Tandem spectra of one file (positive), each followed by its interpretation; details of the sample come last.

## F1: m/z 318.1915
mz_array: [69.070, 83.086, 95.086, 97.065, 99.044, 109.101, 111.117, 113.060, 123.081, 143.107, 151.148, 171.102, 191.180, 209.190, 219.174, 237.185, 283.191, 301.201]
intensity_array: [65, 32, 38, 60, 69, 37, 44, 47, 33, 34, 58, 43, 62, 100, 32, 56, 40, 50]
assignment: ["C5H9+", "C6H11+", "C7H11+", "C6H9O+", "C5H7O2+", "C8H13+", "C8H15+", "C6H9O2+", null, "C8H15O2+", "C11H19+", "C9H15O3+", "C14H23+", "C14H25O+", null, null, null, null]
Call: Ion formula probably C15H28NO6+. A better scan would help confirm this. Estimated probability 0.72. Eluted at 4.1 min.

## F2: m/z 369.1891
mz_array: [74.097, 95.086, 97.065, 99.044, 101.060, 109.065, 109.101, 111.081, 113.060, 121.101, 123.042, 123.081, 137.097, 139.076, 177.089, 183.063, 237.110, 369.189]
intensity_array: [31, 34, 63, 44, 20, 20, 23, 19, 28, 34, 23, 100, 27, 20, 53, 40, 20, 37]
assignment: [null, "C7H11+", "C6H9O+", "C5H7O2+", "C5H9O2+", "C7H9O+", "C8H13+", "C7H11O+", "C6H9O2+", null, "C5H8NaO2+", null, null, "C8H11O2+", "C9H14NaO2+", "C7H12NaO4+", "C11H18NaO4+", "C17H30NaO7+ (precursor)"]
Call: Ion formula probably C17H30NaO7+. This ion alone may not settle the call. Estimated probability 0.87. Eluted at 4.1 min.

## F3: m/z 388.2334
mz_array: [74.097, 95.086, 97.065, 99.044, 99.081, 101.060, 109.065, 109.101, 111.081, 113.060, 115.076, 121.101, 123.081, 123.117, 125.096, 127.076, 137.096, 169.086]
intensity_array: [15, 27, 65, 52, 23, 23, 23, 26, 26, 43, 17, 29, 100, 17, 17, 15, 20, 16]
assignment: [null, "C7H11+", "C6H9O+", "C5H7O2+", "C6H11O+", "C5H9O2+", "C7H9O+", "C8H13+", "C7H11O+", "C6H9O2+", "C6H11O2+", null, null, "C9H15+", "C8H13O+", "C7H11O2+", null, "C9H13O3+"]
Call: Ion formula probably C19H34NO7+. Estimated probability 0.80. Eluted at 4.1 min.

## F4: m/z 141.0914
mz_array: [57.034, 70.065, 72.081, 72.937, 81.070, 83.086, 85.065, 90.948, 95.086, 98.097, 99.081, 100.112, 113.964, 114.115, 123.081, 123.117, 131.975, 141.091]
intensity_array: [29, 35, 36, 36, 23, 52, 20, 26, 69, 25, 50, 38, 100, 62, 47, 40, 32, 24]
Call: Losses from the precursor: C2H2O to 99.081, CH2O2 to 95.086, C2H4O2 to 81.070. Small ions: 95.086 C7H11+, 85.065 C5H9O+, 83.086 C6H11+, 81.070 C6H9+, 72.081 C4H10N+, 70.065 C4H8N+, 57.034 C3H5O+. Often a marker: 70.065 (proline immonium); isomers are possible. No confident formula. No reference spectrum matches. Eluted at 4.1 min.

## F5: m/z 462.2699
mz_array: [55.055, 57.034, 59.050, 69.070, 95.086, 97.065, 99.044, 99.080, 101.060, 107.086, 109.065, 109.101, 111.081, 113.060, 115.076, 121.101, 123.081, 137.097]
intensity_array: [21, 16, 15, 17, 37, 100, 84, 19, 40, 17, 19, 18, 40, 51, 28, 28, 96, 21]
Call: Candidate ion formulas, none certain: C22H40NO9+ 0.76. Assuming C22H40NO9+: peaks explained: 115.076 C6H11O2+, 113.060 C6H9O2+, 111.081 C7H11O+, 109.101 C8H13+, 109.065 C7H9O+, 107.086 C8H11+, 101.060 C5H9O2+, 99.080 C6H11O+, 99.044 C5H7O2+, 97.065 C6H9O+, 95.086 C7H11+, 69.070 C5H9+, 59.050 C3H7O+, 57.034 C3H5O+, 55.055 C4H7+. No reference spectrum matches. Eluted at 4.2 min.

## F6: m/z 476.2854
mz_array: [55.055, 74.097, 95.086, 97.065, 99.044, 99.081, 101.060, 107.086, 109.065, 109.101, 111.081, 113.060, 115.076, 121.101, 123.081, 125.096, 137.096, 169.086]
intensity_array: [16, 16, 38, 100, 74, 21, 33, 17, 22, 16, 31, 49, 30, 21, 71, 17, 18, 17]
assignment: ["C4H7+", null, "C7H11+", "C6H9O+", "C5H7O2+", "C6H11O+", "C5H9O2+", "C8H11+", "C7H9O+", "C8H13+", "C7H11O+", "C6H9O2+", "C6H11O2+", null, null, "C8H13O+", null, "C9H13O3+"]
Call: Ion formula probably C23H42NO9+. Estimated probability 0.55. Eluted at 4.2 min.

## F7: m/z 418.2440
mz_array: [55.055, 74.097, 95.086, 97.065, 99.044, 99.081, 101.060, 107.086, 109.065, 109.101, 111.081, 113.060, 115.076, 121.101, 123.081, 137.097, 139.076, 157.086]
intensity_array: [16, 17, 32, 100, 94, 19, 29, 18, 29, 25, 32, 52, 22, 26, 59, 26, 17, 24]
assignment: ["C4H7+", null, "C7H11+", "C6H9O+", "C5H7O2+", "C6H11O+", "C5H9O2+", "C8H11+", "C7H9O+", "C8H13+", "C7H11O+", "C6H9O2+", "C6H11O2+", null, null, null, "C8H11O2+", "C8H13O3+"]
Call: Ion formula probably C20H36NO8+. Estimated probability 0.80. Eluted at 4.2 min.

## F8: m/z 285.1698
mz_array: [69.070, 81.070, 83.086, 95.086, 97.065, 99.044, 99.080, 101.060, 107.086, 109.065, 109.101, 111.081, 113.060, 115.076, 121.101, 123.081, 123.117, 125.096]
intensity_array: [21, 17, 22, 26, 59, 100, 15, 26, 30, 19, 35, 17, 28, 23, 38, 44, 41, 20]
assignment: ["C5H9+", "C6H9+", "C6H11+", "C7H11+", "C6H9O+", "C5H7O2+", "C6H11O+", "C5H9O2+", "C8H11+", "C7H9O+", "C8H13+", "C7H11O+", "C6H9O2+", "C6H11O2+", null, null, "C9H15+", "C8H13O+"]
Call: Ion C15H25O5+, likely [M+H]+ of C15H24O5; structure open. Estimated probability 0.74. Eluted at 4.2 min.

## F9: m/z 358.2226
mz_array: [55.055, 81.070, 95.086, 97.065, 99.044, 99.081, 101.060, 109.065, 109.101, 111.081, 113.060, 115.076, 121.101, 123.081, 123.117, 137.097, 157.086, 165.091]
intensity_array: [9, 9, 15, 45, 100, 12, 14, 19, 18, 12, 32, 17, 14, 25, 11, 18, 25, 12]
assignment: ["C4H7+", "C6H9+", "C7H11+", "C6H9O+", "C5H7O2+", "C6H11O+", "C5H9O2+", "C7H9O+", "C8H13+", "C7H11O+", "C6H9O2+", "C6H11O2+", null, null, "C9H15+", null, "C8H13O3+", "C10H13O2+"]
Call: Ion C18H32NO6+, likely [M+NH4]+ of C18H28O6; structure open. Estimated probability 0.79. Eluted at 4.3 min.

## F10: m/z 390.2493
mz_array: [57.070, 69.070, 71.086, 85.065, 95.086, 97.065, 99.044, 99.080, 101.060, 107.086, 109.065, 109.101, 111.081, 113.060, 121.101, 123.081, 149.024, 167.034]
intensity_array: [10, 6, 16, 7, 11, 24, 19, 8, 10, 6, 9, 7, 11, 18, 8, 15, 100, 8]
assignment: ["C4H9+", "C5H9+", "C5H11+", "C5H9O+", "C7H11+", "C6H9O+", "C5H7O2+", "C6H11O+", "C5H9O2+", "C8H11+", "C7H9O+", "C8H13+", "C7H11O+", "C6H9O2+", null, null, "C8H5O3+", "C8H7O4+"]
Call: Ion formula probably C19H36NO7+. This ion alone may not settle the call. Estimated probability 0.69. Eluted at 4.3 min.

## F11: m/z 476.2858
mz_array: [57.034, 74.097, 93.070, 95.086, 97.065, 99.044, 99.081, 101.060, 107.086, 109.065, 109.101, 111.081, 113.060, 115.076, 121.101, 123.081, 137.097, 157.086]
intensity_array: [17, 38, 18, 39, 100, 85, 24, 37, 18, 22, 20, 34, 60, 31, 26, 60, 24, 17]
assignment: ["C3H5O+", null, "C7H9+", "C7H11+", "C6H9O+", "C5H7O2+", "C6H11O+", "C5H9O2+", "C8H11+", "C7H9O+", "C8H13+", "C7H11O+", "C6H9O2+", "C6H11O2+", null, null, null, "C8H13O3+"]
Call: Ion formula probably C23H42NO9+. Estimated probability 0.55. Eluted at 4.4 min.

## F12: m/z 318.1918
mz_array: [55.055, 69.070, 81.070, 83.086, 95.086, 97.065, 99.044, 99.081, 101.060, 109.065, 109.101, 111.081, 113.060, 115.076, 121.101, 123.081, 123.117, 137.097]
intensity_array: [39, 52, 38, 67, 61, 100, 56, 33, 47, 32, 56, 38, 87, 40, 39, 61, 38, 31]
assignment: ["C4H7+", "C5H9+", "C6H9+", "C6H11+", "C7H11+", "C6H9O+", "C5H7O2+", "C6H11O+", "C5H9O2+", "C7H9O+", "C8H13+", "C7H11O+", "C6H9O2+", "C6H11O2+", null, null, "C9H15+", null]
Call: Ion C15H28NO6+, likely [M+NH4]+ of C15H24O6; structure open. Estimated probability 0.84. Eluted at 4.4 min.

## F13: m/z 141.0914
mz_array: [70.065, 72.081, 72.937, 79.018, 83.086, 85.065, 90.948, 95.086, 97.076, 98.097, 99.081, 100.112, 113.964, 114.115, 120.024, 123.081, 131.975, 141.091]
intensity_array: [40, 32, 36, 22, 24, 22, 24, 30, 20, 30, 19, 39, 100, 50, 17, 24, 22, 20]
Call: Losses from the precursor: C2H2O to 99.081, CH2O2 to 95.086. Small ions: 97.076 C5H9N2+, 95.086 C7H11+, 85.065 C5H9O+, 83.086 C6H11+, 72.081 C4H10N+, 70.065 C4H8N+. Often a marker: 70.065 (proline immonium); isomers are possible. No confident formula. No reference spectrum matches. Eluted at 4.4 min.

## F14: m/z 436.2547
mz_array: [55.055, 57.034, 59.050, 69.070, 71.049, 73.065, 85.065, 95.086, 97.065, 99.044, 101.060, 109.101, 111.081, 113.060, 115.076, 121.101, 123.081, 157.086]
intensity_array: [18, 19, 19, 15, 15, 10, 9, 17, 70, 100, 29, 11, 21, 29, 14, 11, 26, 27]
assignment: ["C4H7+", "C3H5O+", "C3H7O+", "C5H9+", "C4H7O+", "C4H9O+", "C5H9O+", "C7H11+", "C6H9O+", "C5H7O2+", "C5H9O2+", "C8H13+", "C7H11O+", "C6H9O2+", "C6H11O2+", null, null, "C8H13O3+"]
Call: Ion C20H38NO9+, likely [M+NH4]+ of C20H34O9; structure open. Estimated probability 0.84. Eluted at 4.4 min.

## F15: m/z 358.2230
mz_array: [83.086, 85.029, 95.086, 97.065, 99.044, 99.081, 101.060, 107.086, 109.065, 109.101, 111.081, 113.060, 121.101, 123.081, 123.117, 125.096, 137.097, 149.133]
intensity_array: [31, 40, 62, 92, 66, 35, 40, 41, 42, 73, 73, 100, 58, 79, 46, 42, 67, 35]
assignment: ["C6H11+", "C4H5O2+", "C7H11+", "C6H9O+", "C5H7O2+", "C6H11O+", "C5H9O2+", "C8H11+", "C7H9O+", "C8H13+", "C7H11O+", "C6H9O2+", null, null, "C9H15+", "C8H13O+", null, "C11H17+"]
Call: Ion C18H32NO6+, likely [M+NH4]+ of C18H28O6; structure open. Estimated probability 0.78. Eluted at 4.5 min.

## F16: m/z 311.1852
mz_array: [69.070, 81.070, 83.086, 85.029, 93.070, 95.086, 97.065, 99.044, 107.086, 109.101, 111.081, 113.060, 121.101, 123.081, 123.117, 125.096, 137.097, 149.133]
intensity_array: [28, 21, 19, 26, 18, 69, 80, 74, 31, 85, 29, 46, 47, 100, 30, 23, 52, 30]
assignment: ["C5H9+", "C6H9+", "C6H11+", "C4H5O2+", "C7H9+", "C7H11+", "C6H9O+", "C5H7O2+", "C8H11+", "C8H13+", "C7H11O+", "C6H9O2+", null, null, "C9H15+", "C8H13O+", null, "C11H17+"]
Call: Ion formula probably C17H27O5+. A better scan would help confirm this. Estimated probability 0.87. Eluted at 4.5 min.

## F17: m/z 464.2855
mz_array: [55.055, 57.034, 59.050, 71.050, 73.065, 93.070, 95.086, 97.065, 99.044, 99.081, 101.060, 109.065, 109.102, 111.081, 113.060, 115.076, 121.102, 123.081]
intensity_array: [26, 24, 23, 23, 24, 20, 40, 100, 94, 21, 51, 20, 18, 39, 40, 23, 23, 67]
assignment: ["C4H7+", "C3H5O+", "C3H7O+", "C4H7O+", "C4H9O+", "C7H9+", "C7H11+", "C6H9O+", "C5H7O2+", "C6H11O+", "C5H9O2+", "C7H9O+", "C8H13+", "C7H11O+", "C6H9O2+", "C6H11O2+", null, null]
Call: Ion C22H42NO9+, likely [M+NH4]+ of C22H38O9; structure open. Estimated probability 0.76. Eluted at 4.5 min.

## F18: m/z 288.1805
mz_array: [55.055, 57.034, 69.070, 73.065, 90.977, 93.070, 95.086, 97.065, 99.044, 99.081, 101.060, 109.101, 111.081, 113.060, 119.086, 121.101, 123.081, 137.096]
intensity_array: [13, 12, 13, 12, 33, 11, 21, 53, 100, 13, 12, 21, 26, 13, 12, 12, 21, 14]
assignment: ["C4H7+", "C3H5O+", "C5H9+", "C4H9O+", null, "C7H9+", "C7H11+", "C6H9O+", "C5H7O2+", "C6H11O+", "C5H9O2+", "C8H13+", "C7H11O+", "C6H9O2+", "C9H11+", null, null, null]
Call: Ion C14H26NO5+, likely [M+NH4]+ of C14H22O5; structure open. Estimated probability 0.77. Eluted at 4.5 min.

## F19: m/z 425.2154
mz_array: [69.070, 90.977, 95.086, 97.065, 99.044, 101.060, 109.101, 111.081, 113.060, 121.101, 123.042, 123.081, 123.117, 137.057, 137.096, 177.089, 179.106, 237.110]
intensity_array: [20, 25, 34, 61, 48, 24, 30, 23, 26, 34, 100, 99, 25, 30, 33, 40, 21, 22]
assignment: ["C5H9+", null, "C7H11+", "C6H9O+", "C5H7O2+", "C5H9O2+", "C8H13+", "C7H11O+", "C6H9O2+", null, "C5H8NaO2+", null, "C9H15+", "C6H10NaO2+", null, "C9H14NaO2+", "C11H15O2+", "C11H18NaO4+"]
Call: Ion formula probably C20H34NaO8+. Estimated probability 0.55. Eluted at 4.6 min.

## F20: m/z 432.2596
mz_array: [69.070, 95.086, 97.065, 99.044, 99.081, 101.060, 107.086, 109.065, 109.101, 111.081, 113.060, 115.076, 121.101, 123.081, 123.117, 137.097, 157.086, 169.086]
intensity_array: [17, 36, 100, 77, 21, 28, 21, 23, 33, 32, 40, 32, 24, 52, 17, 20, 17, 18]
assignment: ["C5H9+", "C7H11+", "C6H9O+", "C5H7O2+", "C6H11O+", "C5H9O2+", "C8H11+", "C7H9O+", "C8H13+", "C7H11O+", "C6H9O2+", "C6H11O2+", null, null, "C9H15+", null, "C8H13O3+", "C9H13O3+"]
Call: Ion C21H38NO8+, likely [M+NH4]+ of C21H34O8; structure open. Estimated probability 0.80. Eluted at 4.6 min.

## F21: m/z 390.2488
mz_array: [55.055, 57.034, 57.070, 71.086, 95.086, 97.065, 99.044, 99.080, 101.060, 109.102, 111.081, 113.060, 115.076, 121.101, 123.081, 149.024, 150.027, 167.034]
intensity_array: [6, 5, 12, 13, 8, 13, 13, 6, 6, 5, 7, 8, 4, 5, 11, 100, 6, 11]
assignment: ["C4H7+", "C3H5O+", "C4H9+", "C5H11+", "C7H11+", "C6H9O+", "C5H7O2+", "C6H11O+", "C5H9O2+", "C8H13+", "C7H11O+", "C6H9O2+", "C6H11O2+", null, null, "C8H5O3+", null, "C8H7O4+"]
Call: Ion formula probably C19H36NO7+. A better scan would help confirm this. Estimated probability 0.80. Eluted at 4.6 min.

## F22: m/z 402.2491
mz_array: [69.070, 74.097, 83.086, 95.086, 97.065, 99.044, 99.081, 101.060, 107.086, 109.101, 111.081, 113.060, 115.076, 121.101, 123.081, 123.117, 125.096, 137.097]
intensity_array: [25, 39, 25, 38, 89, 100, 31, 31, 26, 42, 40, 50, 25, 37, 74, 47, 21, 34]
assignment: ["C5H9+", null, "C6H11+", "C7H11+", "C6H9O+", "C5H7O2+", "C6H11O+", "C5H9O2+", "C8H11+", "C8H13+", "C7H11O+", "C6H9O2+", "C6H11O2+", null, null, "C9H15+", "C8H13O+", null]
Call: Ion formula probably C20H36NO7+. Estimated probability 0.80. Eluted at 4.6 min.

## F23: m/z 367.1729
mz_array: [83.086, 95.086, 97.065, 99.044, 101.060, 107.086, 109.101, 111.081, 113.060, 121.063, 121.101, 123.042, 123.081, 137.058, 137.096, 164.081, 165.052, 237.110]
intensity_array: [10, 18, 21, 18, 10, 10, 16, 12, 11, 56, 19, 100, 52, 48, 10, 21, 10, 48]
assignment: ["C6H11+", "C7H11+", "C6H9O+", "C5H7O2+", "C5H9O2+", "C8H11+", "C8H13+", "C7H11O+", "C6H9O2+", "C6H10NaO+", null, "C5H8NaO2+", null, "C6H10NaO2+", null, null, "C7H10NaO3+", "C11H18NaO4+"]
Call: Ion C17H28NaO7+, likely [M+Na]+ of C17H28O7; structure open. Estimated probability 0.75. Eluted at 4.6 min.

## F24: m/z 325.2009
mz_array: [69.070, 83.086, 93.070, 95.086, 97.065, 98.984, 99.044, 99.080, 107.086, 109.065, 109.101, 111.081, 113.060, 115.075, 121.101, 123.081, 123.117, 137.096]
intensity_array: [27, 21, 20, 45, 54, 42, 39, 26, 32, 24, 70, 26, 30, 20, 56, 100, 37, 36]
assignment: ["C5H9+", "C6H11+", "C7H9+", "C7H11+", "C6H9O+", null, "C5H7O2+", "C6H11O+", "C8H11+", "C7H9O+", "C8H13+", "C7H11O+", "C6H9O2+", "C6H11O2+", null, null, "C9H15+", null]
Call: Ion formula probably C18H29O5+. Estimated probability 0.76. Eluted at 4.6 min.

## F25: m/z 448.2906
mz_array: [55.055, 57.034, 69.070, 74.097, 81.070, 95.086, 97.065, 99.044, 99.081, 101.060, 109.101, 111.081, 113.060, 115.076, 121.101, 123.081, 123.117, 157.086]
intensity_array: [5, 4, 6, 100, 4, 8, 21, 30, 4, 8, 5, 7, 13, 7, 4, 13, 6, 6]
assignment: ["C4H7+", "C3H5O+", "C5H9+", null, "C6H9+", "C7H11+", "C6H9O+", "C5H7O2+", "C6H11O+", "C5H9O2+", "C8H13+", "C7H11O+", "C6H9O2+", "C6H11O2+", null, null, "C9H15+", "C8H13O3+"]
Call: Ion formula probably C22H42NO8+. Estimated probability 0.59. Eluted at 4.6 min.

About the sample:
Organism: Mus musculus
MS platform: Q Exactive
Sample metadata: treatment: mono-colonized with Bacteroides massiliensis; material: feces
Project: Mono-Colonized GF Reporter Mice
Repository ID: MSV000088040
